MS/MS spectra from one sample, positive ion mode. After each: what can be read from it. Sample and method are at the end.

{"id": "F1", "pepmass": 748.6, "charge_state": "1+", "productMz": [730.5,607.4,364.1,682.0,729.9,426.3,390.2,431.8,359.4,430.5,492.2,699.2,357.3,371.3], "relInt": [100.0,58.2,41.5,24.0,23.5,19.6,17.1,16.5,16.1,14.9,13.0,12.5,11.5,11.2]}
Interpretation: Best ion formula, uncertain: C42H87NO7P+. This scan alone may not settle the call. RT = 2100 s

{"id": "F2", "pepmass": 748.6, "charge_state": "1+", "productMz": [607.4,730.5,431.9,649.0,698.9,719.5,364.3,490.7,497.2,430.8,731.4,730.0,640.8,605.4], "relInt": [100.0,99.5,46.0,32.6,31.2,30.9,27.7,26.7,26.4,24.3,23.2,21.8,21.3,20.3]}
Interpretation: Best ion formula, uncertain: C42H87NO7P+. This scan alone may not settle the call. RT = 2108 s

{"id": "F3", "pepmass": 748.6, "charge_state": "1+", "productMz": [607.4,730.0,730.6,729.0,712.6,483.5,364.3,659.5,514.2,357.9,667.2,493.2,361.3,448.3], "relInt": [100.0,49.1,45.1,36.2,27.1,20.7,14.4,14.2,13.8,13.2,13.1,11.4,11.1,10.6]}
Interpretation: Best ion formula, uncertain: C42H87NO7P+. This scan alone may not settle the call. RT = 2112 s

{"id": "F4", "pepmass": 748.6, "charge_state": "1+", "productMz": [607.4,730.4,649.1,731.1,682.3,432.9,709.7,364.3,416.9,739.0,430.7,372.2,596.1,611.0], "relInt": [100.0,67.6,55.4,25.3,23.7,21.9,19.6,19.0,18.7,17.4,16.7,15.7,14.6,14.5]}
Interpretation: Best ion formula, uncertain: C42H87NO7P+. This scan alone may not settle the call. RT = 2114 s

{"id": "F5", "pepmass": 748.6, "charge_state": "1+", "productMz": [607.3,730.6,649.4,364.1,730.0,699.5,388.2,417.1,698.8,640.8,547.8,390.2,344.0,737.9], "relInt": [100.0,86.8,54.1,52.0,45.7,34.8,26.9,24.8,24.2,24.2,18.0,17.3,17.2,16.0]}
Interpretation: Best ion formula, uncertain: C42H87NO7P+. This scan alone may not settle the call. RT = 2116 s

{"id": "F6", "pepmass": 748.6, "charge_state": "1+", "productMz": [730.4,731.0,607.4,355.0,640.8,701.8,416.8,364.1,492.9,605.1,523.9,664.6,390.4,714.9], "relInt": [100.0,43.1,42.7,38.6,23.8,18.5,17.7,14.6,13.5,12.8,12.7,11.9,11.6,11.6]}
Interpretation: Best ion formula, uncertain: C42H87NO7P+. This scan alone may not settle the call. RT = 2118 s

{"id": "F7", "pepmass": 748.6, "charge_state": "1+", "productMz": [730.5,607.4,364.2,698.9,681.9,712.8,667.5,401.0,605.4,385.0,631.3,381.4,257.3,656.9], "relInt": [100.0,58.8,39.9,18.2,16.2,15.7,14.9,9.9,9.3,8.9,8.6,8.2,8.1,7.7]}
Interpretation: Best ion formula, uncertain: C42H87NO7P+. This scan alone may not settle the call. RT = 2120 s

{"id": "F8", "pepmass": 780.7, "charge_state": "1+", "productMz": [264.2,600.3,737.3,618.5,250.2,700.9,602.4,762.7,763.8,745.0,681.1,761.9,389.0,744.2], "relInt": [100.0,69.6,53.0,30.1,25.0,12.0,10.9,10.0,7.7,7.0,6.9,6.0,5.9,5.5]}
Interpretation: Best ion formula, uncertain: C47H90NO7+. This scan alone may not settle the call. RT = 2322 s

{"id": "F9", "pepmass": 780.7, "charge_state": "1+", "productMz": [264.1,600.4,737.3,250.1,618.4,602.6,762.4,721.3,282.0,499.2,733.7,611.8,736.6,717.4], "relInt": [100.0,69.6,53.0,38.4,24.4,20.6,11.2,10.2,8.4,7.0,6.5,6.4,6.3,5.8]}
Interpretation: Best ion formula, uncertain: C47H90NO7+. This scan alone may not settle the call. RT = 2324 s

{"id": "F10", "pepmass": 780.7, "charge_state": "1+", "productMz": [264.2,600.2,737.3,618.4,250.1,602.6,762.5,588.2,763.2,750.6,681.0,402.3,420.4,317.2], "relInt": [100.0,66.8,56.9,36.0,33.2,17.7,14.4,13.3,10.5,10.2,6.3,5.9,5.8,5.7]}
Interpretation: Best ion formula, uncertain: C47H90NO7+. This scan alone may not settle the call. RT = 2326 s

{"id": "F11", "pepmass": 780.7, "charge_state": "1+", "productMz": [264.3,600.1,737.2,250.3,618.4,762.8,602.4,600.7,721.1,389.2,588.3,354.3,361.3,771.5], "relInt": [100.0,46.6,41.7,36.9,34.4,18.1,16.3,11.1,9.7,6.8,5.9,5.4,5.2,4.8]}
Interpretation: Best ion formula, uncertain: C47H90NO7+. This scan alone may not settle the call. RT = 2328 s

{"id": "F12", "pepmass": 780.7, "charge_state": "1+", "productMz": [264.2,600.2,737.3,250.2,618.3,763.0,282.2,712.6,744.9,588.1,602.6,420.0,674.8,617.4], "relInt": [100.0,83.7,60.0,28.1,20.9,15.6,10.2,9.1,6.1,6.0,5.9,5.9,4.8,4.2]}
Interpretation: Best ion formula, uncertain: C47H90NO7+. This scan alone may not settle the call. RT = 2333 s

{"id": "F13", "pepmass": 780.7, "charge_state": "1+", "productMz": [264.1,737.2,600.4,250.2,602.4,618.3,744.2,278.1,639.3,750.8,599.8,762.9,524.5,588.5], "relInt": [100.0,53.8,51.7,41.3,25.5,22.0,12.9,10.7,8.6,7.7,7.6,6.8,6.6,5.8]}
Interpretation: Best ion formula, uncertain: C47H90NO7+. This scan alone may not settle the call. RT = 2335 s

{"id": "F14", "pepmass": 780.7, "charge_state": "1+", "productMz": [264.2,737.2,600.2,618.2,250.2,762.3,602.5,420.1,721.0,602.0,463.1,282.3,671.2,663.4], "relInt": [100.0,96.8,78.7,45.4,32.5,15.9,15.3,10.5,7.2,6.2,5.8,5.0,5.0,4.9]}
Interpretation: Best ion formula, uncertain: C47H90NO7+. This scan alone may not settle the call. RT = 2337 s

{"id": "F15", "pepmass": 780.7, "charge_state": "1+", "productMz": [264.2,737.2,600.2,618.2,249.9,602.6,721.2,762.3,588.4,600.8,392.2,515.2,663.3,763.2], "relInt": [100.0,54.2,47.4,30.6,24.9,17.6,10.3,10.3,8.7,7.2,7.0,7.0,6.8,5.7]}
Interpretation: Best ion formula, uncertain: C47H90NO7+. This scan alone may not settle the call. RT = 2339 s

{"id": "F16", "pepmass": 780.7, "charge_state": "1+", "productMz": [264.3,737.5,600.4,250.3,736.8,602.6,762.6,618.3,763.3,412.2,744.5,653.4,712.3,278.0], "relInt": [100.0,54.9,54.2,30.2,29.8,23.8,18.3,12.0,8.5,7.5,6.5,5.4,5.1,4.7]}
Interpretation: Best ion formula, uncertain: C47H90NO7+. This scan alone may not settle the call. RT = 2341 s

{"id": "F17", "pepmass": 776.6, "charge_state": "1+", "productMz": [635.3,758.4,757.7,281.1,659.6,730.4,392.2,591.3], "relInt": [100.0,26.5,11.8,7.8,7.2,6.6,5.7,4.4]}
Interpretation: Best ion formula, uncertain: C43H87NO8P+. RT = 2569 s

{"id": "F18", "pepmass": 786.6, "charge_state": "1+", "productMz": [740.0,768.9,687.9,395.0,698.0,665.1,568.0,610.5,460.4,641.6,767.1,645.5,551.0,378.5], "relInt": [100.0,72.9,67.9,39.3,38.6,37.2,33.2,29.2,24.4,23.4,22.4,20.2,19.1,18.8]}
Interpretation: Best ion formula, uncertain: C44H85NO8P+. This scan alone may not settle the call. RT = 2581 s

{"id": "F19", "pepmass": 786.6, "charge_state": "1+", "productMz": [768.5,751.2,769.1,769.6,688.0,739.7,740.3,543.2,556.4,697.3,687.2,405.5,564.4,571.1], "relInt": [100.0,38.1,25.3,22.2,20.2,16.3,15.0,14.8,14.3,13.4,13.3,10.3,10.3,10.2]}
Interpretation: Best ion formula, uncertain: C44H85NO8P+. This scan alone may not settle the call. RT = 2584 s

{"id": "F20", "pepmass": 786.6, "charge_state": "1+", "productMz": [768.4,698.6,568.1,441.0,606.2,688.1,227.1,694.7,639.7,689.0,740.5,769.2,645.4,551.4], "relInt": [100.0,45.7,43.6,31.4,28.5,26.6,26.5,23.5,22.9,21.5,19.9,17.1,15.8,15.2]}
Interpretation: Best ion formula, uncertain: C44H85NO8P+. RT = 2603 s

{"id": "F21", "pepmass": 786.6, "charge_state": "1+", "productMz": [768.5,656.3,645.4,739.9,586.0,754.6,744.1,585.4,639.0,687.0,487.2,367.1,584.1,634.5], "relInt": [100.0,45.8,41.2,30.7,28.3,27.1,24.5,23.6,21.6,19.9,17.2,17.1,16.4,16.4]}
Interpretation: Best ion formula, uncertain: C44H85NO8P+. RT = 2607 s

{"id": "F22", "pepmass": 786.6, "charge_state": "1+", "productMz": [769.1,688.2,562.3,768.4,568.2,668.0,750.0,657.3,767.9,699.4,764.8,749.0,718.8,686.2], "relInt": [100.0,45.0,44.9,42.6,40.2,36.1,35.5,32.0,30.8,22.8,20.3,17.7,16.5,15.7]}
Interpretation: Best ion formula, uncertain: C44H85NO8P+. RT = 3000 s

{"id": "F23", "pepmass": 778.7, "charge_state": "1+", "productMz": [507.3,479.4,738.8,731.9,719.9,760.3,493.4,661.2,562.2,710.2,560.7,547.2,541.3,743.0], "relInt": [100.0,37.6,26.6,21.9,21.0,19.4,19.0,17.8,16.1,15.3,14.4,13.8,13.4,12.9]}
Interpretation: Best ion formula, uncertain: C48H92NO6+. This scan alone may not settle the call. RT = 3268 s

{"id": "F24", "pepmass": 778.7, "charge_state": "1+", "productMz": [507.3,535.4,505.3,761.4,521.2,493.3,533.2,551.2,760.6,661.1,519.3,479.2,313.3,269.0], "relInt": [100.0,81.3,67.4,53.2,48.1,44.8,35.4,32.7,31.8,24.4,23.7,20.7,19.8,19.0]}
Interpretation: Best ion formula, uncertain: C48H92NO6+. This scan alone may not settle the call. RT = 3347 s

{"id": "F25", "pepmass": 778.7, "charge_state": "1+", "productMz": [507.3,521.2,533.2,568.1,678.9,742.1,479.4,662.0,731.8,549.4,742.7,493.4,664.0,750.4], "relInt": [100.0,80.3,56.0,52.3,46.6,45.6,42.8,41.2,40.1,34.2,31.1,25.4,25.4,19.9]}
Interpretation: Best ion formula, uncertain: C48H92NO6+. RT = 3357 s

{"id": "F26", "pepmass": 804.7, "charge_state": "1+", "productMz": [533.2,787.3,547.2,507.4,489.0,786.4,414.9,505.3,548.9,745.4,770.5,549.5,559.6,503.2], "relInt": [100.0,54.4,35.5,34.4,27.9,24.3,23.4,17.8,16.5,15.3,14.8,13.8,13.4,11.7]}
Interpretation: Best ion formula, uncertain: C50H94NO6+. This scan alone may not settle the call. RT = 3402 s

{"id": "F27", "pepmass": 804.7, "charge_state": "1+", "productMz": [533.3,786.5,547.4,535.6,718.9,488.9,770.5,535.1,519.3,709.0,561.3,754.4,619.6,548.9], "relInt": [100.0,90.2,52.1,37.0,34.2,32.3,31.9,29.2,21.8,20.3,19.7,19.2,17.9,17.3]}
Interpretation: Best ion formula, uncertain: C50H94NO6+. This scan alone may not settle the call. RT = 3422 s

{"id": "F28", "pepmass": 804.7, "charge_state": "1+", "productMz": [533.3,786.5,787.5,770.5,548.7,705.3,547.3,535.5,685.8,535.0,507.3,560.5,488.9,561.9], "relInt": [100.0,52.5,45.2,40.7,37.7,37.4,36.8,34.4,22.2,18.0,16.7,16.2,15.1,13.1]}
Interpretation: Best ion formula, uncertain: C50H94NO6+. This scan alone may not settle the call. RT = 3424 s

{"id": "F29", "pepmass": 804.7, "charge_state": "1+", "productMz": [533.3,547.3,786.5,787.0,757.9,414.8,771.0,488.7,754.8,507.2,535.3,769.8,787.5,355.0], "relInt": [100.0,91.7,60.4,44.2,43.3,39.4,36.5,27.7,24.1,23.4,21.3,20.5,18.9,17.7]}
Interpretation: Best ion formula, uncertain: C50H94NO6+. This scan alone may not settle the call. RT = 3432 s

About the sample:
Species: Homo sapiens
Preparation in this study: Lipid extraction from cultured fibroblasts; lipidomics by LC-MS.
Material: fibroblast cells
Treatment: mock infection
Title: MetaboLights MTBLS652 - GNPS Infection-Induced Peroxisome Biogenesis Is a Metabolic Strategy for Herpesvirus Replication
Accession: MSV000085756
